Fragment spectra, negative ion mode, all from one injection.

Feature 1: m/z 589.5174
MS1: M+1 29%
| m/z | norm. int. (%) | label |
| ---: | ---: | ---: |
| 589.5182 | 41 | precursor |
| 283.2646 | 100 | C18H35O2- |
| 159.4254 | 16 |  |
| 145.1952 | 16 |  |
| 118.1806 | 16 |  |
| 100.9341 | 18 |  |
| 83.5264 | 16 |  |
Call: Ion formula probably C36H70NaO4-. Another ion of the same compound would help confirm this. It comes off at 6.3 min. Energy setting: 30.

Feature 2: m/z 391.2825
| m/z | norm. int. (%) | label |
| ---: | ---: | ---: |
| 391.2835 | 29 | precursor |
| 309.2807 | 100 | C20H37O2- (loss of C4H2O2) |
| 87.0089 | 26 | C3H3O3- |
| 69.9547 | 25 |  |
| 59.0138 | 78 | C2H3O2- |
Call: Ion formula probably C24H39O4-. The spectrum may be mixed. It comes off at 6.4 min. Energy setting: 30.

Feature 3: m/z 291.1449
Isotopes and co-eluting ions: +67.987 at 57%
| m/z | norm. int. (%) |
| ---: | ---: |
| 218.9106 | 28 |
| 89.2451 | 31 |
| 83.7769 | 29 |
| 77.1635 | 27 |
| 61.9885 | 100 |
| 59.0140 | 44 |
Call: The ion is C13H23O7-. Another ion of the same compound would help confirm this. Much of the strong signal is not assigned to this ion. It comes off at 6.3 min. Energy setting: 30.

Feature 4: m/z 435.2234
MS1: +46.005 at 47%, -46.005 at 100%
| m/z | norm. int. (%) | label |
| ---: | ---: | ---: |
| 239.1628 | 59 |  |
| 73.0295 | 46 | C3H5O2- |
| 61.9883 | 67 |  |
| 59.0137 | 100 | C2H3O2- |
| 57.0346 | 76 | C3H5O- |
| 50.9186 | 45 |  |
Call: Ion formula probably C20H35O10-. A better scan would help confirm this. It comes off at 6.3 min. Energy setting: 30.

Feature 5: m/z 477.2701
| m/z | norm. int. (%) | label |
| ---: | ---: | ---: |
| 99.0453 | 34 | C5H7O2- |
| 97.0660 | 34 | C6H9O- |
| 59.0139 | 100 | C2H3O2- |
| 57.0346 | 33 | C3H5O- |
Call: Ion formula probably C23H41O10-. Another ion of the same compound would help confirm this. The spectrum may be mixed. It comes off at 6.3 min. Energy setting: 30.

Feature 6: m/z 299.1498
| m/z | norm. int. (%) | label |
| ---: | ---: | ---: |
| 299.1508 | 68 | precursor |
| 217.0033 | 100 |  |
| 174.9920 | 32 |  |
| 87.0091 | 74 | C3H3O3- |
| 83.0502 | 45 | C5H7O- |
| 65.0912 | 30 |  |
| 59.0139 | 87 | C2H3O2- |
Call: Ion formula probably C15H23O6-. A better scan would help confirm this. The spectrum may be mixed. It comes off at 6.3 min. Energy setting: 30.

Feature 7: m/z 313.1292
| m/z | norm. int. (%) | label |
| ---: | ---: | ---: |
| 313.1297 | 31 | precursor |
| 127.0406 | 23 | C6H7O3- (loss of C9H14O4) |
| 91.0226 | 36 |  |
| 87.0087 | 40 | C3H3O3- |
| 59.0139 | 100 | C2H3O2- |
Call: The ion is C15H21O7-. A better scan would help confirm this. The spectrum may be mixed. It comes off at 6.3 min. Energy setting: 30.

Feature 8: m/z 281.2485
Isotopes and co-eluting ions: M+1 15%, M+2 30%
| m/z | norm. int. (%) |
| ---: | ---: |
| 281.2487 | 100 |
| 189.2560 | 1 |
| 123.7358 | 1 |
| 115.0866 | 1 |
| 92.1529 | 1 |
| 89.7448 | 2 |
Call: Ion formula probably C18H33O2-. A better scan would help confirm this. It comes off at 6.3 min. Energy setting: 30.

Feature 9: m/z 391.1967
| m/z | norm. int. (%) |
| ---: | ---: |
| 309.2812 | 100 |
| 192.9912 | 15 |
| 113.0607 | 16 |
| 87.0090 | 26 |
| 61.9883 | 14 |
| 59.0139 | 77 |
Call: Ion formula probably C18H31O9-. A better scan would help confirm this. Much of the strong signal is not assigned to this ion. It comes off at 6.3 min. Energy setting: 30.

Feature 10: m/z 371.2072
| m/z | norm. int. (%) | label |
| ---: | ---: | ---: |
| 371.2120 | 41 |  |
| 340.1183 | 30 |  |
| 321.1364 | 30 |  |
| 321.0875 | 31 |  |
| 176.1062 | 29 |  |
| 159.8623 | 30 |  |
| 87.0088 | 67 | C3H3O3- |
| 59.0139 | 100 | C2H3O2- |
Call: Ion formula probably C19H31O7-. The spectrum may be mixed. It comes off at 6.3 min. Energy setting: 30.

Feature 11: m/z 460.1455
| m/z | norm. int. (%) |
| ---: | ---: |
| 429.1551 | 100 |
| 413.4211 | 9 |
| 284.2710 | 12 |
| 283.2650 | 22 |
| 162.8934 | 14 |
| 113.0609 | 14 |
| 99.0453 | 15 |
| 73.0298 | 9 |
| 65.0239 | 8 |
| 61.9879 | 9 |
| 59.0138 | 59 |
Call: Unknown. The spectrum may be mixed. It comes off at 6.3 min. Energy setting: 30.

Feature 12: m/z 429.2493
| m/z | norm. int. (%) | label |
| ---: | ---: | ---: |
| 284.5714 | 19 |  |
| 268.4399 | 20 |  |
| 92.0590 | 18 |  |
| 87.0084 | 32 | C3H3O3- |
| 59.0139 | 100 | C2H3O2- |
Call: Ion formula probably C22H37O8-. The spectrum may be mixed. It comes off at 6.3 min. Energy setting: 30.

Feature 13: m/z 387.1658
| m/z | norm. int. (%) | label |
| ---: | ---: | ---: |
| 272.2602 | 19 |  |
| 211.9845 | 17 |  |
| 211.2008 | 18 |  |
| 172.9371 | 16 |  |
| 159.0827 | 19 |  |
| 143.0705 | 22 | C7H11O3- |
| 87.0091 | 42 | C3H3O3- |
| 59.0137 | 100 | C2H3O2- |
Call: The ion is C18H27O9-. A better scan would help confirm this. The spectrum may be mixed. It comes off at 6.3 min. Energy setting: 30.

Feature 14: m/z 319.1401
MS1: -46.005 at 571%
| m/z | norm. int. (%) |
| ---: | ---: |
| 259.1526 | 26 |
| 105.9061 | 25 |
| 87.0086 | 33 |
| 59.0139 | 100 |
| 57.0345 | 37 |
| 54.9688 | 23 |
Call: Tentative formulas, best first: C14H23O8- (59% of fragment height). It comes off at 6.3 min. Energy setting: 30.

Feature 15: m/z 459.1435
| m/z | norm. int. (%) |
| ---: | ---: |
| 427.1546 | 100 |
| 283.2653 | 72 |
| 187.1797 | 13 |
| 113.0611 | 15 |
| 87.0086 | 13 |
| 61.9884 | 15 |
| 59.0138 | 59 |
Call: No confident match or formula. The spectrum may be mixed. It comes off at 6.3 min. Energy setting: 30.

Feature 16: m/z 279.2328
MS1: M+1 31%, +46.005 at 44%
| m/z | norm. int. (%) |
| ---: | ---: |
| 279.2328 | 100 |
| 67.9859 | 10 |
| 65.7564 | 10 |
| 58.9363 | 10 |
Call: Ion formula probably C18H31O2-. Another ion of the same compound would help confirm this. It comes off at 6.3 min. Energy setting: 30.

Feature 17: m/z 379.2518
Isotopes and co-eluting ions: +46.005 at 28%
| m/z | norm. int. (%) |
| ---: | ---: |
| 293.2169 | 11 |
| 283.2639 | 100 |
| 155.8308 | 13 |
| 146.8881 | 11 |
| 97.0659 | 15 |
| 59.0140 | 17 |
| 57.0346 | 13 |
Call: Tentative formulas, best first: C19H39O5S- (68% of fragment height). It comes off at 6.3 min. Energy setting: 30.

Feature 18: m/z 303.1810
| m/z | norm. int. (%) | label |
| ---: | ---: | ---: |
| 189.1948 | 20 |  |
| 173.1472 | 20 |  |
| 87.0088 | 25 | C3H3O3- |
| 70.0534 | 20 |  |
| 59.0140 | 100 | C2H3O2- |
| 57.0346 | 20 | C3H5O- |
Call: Ion formula probably C15H27O6-. The spectrum may be mixed. It comes off at 6.3 min. Energy setting: 30.

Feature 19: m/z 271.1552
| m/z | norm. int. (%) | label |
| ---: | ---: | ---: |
| 183.1032 | 99 | C10H15O3- (loss of C4H8O2) |
| 130.1657 | 46 |  |
| 97.0652 | 51 | C6H9O- (loss of C8H14O4) |
| 87.0086 | 100 | C3H3O3- (loss of C11H20O2) |
Call: Ion formula probably C14H23O5-. A better scan would help confirm this. The spectrum may be mixed. It comes off at 6.3 min. Energy setting: 30.

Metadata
Organism: Caenorhabditis elegans
MS platform: Thermo Orbitrap ID-X Tribrid
Study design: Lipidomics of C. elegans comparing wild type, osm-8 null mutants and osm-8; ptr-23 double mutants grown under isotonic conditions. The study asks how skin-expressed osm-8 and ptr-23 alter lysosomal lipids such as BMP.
Time: day 1 adult
Genotype: wild type
Method: negative mode lipidomics, C18
Material: whole worms (day 1 adults)
Medium: NGM plates with OP50, 51 mM NaCl
Title: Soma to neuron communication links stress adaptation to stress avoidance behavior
